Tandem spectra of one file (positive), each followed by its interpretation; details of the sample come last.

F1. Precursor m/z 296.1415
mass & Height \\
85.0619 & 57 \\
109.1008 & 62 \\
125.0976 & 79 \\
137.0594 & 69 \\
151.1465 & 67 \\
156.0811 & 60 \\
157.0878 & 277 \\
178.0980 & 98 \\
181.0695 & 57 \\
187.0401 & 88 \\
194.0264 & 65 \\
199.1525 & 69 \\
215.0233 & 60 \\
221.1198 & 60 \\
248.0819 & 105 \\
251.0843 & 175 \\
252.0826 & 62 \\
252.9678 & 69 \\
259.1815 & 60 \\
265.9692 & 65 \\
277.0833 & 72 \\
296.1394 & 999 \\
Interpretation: Neutral losses: C2H7N to 251.0843. By mass alone: 156.0811 C11H10N+, 109.1008 C8H13+. Observed at 1.2 min.

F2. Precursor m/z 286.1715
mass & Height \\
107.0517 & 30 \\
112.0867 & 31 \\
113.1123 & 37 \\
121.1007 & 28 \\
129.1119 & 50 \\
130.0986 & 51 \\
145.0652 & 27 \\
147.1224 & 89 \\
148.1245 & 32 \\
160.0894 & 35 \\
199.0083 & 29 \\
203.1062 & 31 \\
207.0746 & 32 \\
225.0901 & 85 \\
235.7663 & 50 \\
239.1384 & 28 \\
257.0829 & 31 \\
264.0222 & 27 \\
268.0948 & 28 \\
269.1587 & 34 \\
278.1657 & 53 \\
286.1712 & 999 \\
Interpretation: Unknown. Observed at 2.2 min.

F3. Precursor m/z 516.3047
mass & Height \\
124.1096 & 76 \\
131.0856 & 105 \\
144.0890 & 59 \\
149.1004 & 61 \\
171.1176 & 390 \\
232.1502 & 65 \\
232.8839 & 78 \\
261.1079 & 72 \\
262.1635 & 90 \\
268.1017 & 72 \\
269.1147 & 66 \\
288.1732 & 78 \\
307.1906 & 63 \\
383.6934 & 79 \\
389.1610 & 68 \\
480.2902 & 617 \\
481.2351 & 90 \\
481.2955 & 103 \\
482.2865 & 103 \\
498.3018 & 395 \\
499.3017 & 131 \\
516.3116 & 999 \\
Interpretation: By mass alone: 131.0856 C10H11+. Observed at 4.4 min.

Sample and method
Organism or sample type: Homo sapiens
Instrument: maXis
Material: feces
Project: Danone fermentation study
Keywords: fecal, fermentation, fermented foods
